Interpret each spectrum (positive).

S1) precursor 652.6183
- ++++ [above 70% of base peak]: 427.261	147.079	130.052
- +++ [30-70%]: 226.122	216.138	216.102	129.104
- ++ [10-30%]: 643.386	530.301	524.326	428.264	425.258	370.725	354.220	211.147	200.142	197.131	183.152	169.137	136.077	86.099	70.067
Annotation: Not annotated. Elutes at 3.3 min.

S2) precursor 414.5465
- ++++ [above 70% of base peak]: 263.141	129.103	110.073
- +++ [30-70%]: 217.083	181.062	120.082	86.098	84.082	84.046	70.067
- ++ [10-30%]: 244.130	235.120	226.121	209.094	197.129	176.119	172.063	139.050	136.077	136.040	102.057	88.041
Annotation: Low-mass fragments fit 102.057 C4H8NO2+, 88.041 C3H6NO2+, 86.098 C5H12N+, 84.082 C5H10N+, 84.046 C4H6NO+. Elutes at 3.3 min.

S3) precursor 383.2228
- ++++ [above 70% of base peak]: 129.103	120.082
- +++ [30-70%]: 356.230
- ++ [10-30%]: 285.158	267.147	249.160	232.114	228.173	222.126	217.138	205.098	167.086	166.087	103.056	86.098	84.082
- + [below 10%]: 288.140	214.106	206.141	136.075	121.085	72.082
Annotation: Low-mass fragments fit 86.098 C5H12N+, 84.082 C5H10N+, 72.082 C4H10N+. Elutes at 3.3 min.

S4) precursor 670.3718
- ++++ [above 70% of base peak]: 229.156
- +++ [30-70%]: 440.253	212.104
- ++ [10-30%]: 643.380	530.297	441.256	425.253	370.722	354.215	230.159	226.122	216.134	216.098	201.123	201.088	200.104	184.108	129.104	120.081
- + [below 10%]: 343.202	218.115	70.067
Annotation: Unknown. Elutes at 3.3 min.

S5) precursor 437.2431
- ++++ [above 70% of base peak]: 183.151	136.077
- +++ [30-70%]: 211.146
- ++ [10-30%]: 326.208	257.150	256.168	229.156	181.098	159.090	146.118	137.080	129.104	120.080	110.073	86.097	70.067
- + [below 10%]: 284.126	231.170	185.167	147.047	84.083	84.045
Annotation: C21H33N4O6+; most likely C21H32N4O6 as [M+H]+. No structure assigned. This scan alone may not settle the call. (p = 0.90). Elutes at 3.3 min.
Assigned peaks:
70.067 C4H8N+
84.045 C4H6NO+
86.097 C5H12N+
110.073 C5H8N3+
136.077 C8H10NO+
146.118 C7H16NO2+
159.090 C10H11N2+
181.098 C9H13N2O2+
183.151 C10H19N2O+
185.167 C10H21N2O+
211.146 C11H19N2O2+
231.170 C11H23N2O3+
257.150 C12H21N2O4+
284.126 C12H18N3O5+
326.208 C16H28N3O4+

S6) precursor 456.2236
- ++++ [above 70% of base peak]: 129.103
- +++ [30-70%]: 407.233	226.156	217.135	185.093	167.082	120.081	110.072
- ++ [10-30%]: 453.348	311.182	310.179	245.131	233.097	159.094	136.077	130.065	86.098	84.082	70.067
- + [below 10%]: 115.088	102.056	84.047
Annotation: Low-mass fragments fit 115.088 C5H11N2O+, 102.056 C4H8NO2+, 86.098 C5H12N+, 84.082 C5H10N+. Elutes at 3.3 min.

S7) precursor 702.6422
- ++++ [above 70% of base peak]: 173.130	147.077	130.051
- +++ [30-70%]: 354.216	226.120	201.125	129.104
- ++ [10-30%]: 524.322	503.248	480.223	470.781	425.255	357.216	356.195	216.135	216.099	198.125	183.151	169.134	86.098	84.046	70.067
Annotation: Low-mass fragments fit 86.098 C5H12N+, 84.046 C4H6NO+. Elutes at 3.4 min.

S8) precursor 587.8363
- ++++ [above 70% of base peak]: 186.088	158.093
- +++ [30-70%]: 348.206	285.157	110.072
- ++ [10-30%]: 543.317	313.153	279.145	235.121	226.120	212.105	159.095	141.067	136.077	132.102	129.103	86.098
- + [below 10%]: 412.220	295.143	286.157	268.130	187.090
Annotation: Low-mass fragments fit 86.098 C5H12N+. Elutes at 3.4 min.

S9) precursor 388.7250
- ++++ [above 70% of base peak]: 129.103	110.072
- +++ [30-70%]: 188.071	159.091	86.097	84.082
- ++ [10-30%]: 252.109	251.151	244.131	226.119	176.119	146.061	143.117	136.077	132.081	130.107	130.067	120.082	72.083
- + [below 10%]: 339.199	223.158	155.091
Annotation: Low-mass fragments fit 86.097 C5H12N+, 84.082 C5H10N+. Elutes at 3.4 min.

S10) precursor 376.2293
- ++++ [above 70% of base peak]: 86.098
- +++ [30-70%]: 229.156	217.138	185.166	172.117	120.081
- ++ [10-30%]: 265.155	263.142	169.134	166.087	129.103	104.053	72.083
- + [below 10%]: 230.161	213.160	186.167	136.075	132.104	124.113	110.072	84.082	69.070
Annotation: Tentative composition C17H34N3O4S+. (p = 0.52). Elutes at 3.4 min.
Assigned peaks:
69.070 C5H9+
72.083 C4H10N+
84.082 C5H10N+
86.098 C5H12N+
104.053 C4H10NS+
110.072 C5H8N3+
124.113 C8H14N+
132.104 C6H14NO2+
136.075 C8H10NO+
166.087 C9H12NO2+
169.134 C9H17N2O+
172.117 C9H18NS+
185.166 C10H21N2O+
213.160 C11H21N2O2+
217.138 C10H21N2OS+
263.142 C11H23N2O3S+
265.155 C14H21N2O3+

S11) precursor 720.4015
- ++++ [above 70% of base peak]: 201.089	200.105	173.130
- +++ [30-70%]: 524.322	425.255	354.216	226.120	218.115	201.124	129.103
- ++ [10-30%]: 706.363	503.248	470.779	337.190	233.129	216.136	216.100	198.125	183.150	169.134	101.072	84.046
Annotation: Low-mass fragments fit 101.072 C4H9N2O+, 84.046 C4H6NO+. Elutes at 3.4 min.

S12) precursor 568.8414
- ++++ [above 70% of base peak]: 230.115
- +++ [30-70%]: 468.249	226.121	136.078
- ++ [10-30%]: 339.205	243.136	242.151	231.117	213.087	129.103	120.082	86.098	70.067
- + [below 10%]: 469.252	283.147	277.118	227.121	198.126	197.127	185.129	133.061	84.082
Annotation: Low-mass fragments fit 86.098 C5H12N+, 84.082 C5H10N+, 70.067 C4H8N+. Elutes at 3.4 min.

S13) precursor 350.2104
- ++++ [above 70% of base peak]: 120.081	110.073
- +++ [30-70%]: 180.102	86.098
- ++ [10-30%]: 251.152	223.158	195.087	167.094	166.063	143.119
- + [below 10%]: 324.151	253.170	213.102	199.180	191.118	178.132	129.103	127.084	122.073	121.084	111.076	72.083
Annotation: Tentative composition C18H28N3O4+. (p = 0.54). Elutes at 3.4 min.
Assigned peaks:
86.098 C5H12N+
143.119 C7H15N2O+
180.102 C10H14NO2+
191.118 C11H15N2O+
199.180 C11H23N2O+
253.170 C17H21N2+
Ranked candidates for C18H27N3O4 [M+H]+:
Ala-Phe-Leu, CC(C)CC(NC(=O)C(Cc1ccccc1)NC(=O)C(C)N)C(=O)O: 0.15
Phe-Ala-Ile, CCC(C)C(NC(=O)C(C)NC(=O)C(N)Cc1ccccc1)C(=O)O: 0.03
other: 0.82

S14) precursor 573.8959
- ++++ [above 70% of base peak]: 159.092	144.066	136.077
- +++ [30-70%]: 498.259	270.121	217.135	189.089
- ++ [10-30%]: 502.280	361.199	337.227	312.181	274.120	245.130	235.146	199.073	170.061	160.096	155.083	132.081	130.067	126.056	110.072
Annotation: Unassigned. Elutes at 3.4 min.

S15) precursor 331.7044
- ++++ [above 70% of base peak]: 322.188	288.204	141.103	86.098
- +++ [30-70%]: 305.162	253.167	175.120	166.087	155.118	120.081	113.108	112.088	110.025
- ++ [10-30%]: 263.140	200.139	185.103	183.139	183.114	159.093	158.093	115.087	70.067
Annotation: Low-mass fragments fit 115.087 C5H11N2O+, 113.108 C6H13N2+, 86.098 C5H12N+. Elutes at 3.5 min.

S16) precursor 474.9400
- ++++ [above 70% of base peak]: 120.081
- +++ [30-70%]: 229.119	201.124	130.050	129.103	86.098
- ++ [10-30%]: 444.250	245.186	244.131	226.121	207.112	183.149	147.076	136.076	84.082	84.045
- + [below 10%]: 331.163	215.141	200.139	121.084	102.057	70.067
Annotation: Low-mass fragments fit 102.057 C4H8NO2+, 86.098 C5H12N+, 84.082 C5H10N+, 84.045 C4H6NO+. Elutes at 3.5 min.

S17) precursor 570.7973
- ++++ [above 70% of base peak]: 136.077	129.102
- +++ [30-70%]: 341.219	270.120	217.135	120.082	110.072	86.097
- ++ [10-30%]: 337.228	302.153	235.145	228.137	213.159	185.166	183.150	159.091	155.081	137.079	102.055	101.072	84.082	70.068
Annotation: Low-mass fragments fit 102.055 C4H8NO2+, 101.072 C4H9N2O+, 86.097 C5H12N+, 84.082 C5H10N+. Elutes at 3.5 min.

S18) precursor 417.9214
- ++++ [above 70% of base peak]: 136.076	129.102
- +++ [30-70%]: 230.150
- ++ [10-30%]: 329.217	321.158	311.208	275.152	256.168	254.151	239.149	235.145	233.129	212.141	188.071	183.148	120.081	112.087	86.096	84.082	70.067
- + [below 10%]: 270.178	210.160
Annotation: Low-mass fragments fit 86.096 C5H12N+, 84.082 C5H10N+. Elutes at 3.5 min.

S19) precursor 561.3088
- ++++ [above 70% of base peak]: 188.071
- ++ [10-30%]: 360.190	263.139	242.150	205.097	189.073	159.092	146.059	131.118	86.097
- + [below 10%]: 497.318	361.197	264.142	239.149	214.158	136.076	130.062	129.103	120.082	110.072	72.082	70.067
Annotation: Low-mass fragments fit 86.097 C5H12N+, 72.082 C4H10N+. Elutes at 3.5 min.

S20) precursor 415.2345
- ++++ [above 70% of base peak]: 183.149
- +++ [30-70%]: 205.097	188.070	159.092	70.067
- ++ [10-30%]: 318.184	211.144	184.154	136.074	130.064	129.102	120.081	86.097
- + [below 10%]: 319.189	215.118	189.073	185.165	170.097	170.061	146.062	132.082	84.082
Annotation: [M+H]+ of C22H30N4O4; a weak lead is CC(C)CC(NC(=O)C1CCCN1)C(=O)NC(Cc1c[nH]c2ccccc12)C(=O)O or something close to it. (p = 0.52). Elutes at 3.5 min.
Assigned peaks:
70.067 C4H8N+
84.082 C5H10N+
86.097 C5H12N+
130.064 C9H8N+
132.082 C9H10N+
159.092 C10H11N2+
170.061 C11H8NO+
170.097 C12H12N+
183.149 C10H19N2O+
185.165 C10H21N2O+
188.070 C11H10NO2+
205.097 C11H13N2O2+
211.144 C11H19N2O2+
215.118 C13H15N2O+
318.184 C17H24N3O3+
Ranked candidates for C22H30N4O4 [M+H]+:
CC(C)CC(NC(=O)C1CCCN1)C(=O)NC(Cc1c[nH]c2ccccc12)C(=O)O: 0.27
CCC(C)C(NC(=O)C1CCCN1)C(=O)NC(Cc1c[nH]c2ccccc12)C(=O)O: 0.20
other: 0.53

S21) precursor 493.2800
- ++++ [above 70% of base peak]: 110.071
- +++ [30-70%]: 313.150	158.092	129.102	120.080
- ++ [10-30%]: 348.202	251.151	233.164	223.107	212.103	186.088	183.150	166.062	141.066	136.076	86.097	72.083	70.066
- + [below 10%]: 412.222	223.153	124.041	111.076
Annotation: Tentative composition C28H37N4O4+. The call may need more than this one scan. (p = 0.57). Elutes at 3.5 min.
Assigned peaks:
70.066 C4H8N+
72.083 C4H10N+
86.097 C5H12N+
110.071 C5H8N3+
124.041 C6H6NO2+
136.076 C8H10NO+
141.066 C6H9N2O2+
158.092 C6H12N3O2+
166.062 C7H8N3O2+
183.150 C10H19N2O+
186.088 C7H12N3O3+
212.103 C9H14N3O3+
223.107 C11H15N2O3+
251.151 C12H19N4O2+
412.222 C23H30N3O4+
Ranked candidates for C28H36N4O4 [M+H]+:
O=C1C2c3cc(ccc3OC2c2ccc(O)cc2)C2CC(O)=NCCCN1CCCCNCCCN2: 0.27
O=C1CC2NCCCNCCCCN(CCCN1)C(=O)C=Cc1ccc(O)c(c1)Oc1ccc2cc1: 0.04
other: 0.69

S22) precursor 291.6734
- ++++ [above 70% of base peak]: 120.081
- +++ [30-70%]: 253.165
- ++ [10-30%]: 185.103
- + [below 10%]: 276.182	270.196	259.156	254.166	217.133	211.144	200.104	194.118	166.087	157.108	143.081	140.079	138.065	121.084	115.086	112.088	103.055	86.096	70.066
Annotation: Low-mass fragments fit 86.096 C5H12N+, 70.066 C4H8N+. Elutes at 3.6 min.

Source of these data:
Organism: Mus musculus
Mass spectrometer: impact
Study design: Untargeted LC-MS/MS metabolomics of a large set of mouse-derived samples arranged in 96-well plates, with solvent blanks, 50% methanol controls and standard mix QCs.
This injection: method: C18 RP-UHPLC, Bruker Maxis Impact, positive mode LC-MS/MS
Tags: GNPS, Metabolomics, mus musculus
Accession: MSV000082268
